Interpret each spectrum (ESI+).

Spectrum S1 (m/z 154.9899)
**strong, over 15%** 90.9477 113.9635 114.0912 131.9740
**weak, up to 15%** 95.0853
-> Reads as inorganic or metal-containing ion. RT 5.0 min.

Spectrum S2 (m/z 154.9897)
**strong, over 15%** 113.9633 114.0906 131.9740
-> Probably not a sample metabolite as such: iron adduct ion, FeC4H7N2O+. This scan alone may not settle the call. RT 5.3 min.

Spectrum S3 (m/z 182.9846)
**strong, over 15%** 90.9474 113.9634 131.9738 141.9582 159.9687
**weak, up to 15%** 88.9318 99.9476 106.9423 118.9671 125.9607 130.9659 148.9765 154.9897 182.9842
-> Reads as inorganic or metal-containing ion. RT 5.4 min.

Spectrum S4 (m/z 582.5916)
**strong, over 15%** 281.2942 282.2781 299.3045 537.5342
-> Unassigned. RT 5.5 min.

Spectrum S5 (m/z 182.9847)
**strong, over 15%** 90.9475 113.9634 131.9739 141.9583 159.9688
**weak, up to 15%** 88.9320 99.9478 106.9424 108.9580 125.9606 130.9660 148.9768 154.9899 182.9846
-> Reads as inorganic or metal-containing ion. RT 5.1 min.

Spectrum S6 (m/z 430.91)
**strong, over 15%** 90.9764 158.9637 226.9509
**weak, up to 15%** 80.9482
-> Reads as inorganic or metal-containing ion. RT 5.4 min.

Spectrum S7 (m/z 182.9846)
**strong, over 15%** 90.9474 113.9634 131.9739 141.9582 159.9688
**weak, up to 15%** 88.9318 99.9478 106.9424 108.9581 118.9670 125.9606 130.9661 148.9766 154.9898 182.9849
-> Reads as inorganic or metal-containing ion. RT 5.2 min.

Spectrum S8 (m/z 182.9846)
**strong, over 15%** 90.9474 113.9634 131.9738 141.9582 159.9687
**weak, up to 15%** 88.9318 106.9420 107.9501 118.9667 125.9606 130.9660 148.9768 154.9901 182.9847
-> Reads as inorganic or metal-containing ion. RT 5.4 min.

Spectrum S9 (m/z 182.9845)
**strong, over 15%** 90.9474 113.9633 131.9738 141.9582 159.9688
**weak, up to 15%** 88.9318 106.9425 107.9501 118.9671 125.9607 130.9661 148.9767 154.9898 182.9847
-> Reads as inorganic or metal-containing ion. RT 5.3 min.

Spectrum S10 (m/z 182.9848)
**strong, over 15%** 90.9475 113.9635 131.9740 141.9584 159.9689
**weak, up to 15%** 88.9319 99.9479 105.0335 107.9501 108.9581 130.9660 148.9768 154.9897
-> Reads as inorganic or metal-containing ion. RT 4.8 min.

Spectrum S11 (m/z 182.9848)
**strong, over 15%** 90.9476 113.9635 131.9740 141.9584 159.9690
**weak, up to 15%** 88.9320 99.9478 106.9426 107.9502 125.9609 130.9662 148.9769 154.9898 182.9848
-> Reads as inorganic or metal-containing ion. RT 4.9 min.

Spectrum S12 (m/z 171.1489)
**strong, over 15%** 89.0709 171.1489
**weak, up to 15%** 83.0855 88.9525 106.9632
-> No confident match or formula. RT 4.8 min.

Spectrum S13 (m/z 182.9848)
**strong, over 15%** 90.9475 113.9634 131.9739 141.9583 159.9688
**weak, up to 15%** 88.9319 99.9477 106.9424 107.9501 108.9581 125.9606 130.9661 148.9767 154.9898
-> Reads as inorganic or metal-containing ion. RT 5.0 min.

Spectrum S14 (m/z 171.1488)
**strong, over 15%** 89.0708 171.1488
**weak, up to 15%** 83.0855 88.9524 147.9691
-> No annotation. RT 4.9 min.

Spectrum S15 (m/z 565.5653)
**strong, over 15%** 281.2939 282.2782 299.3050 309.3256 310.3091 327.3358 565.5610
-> No annotation. RT 5.4 min.

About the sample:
Instrument: Q Exactive
Study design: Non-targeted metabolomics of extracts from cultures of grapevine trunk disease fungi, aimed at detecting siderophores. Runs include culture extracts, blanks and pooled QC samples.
Sample: run type: blank
Dataset: Fungal Siderophores
